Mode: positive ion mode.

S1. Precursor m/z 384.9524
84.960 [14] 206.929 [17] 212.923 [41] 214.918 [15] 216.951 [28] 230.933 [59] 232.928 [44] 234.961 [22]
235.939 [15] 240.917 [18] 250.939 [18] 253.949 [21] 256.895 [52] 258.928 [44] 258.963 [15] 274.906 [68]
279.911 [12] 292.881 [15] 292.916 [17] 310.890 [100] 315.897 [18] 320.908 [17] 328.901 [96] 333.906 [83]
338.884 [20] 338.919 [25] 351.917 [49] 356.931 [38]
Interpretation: Reads as inorganic or metal-containing ion. Confidence 0.65.

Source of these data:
Acquired on: Q Exactive
Preparation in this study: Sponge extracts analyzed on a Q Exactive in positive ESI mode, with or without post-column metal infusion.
Method: positive mode, V/Ca/Mg infusion
Material: sponge extract
Study: 06102022 QE pos-mode
MassIVE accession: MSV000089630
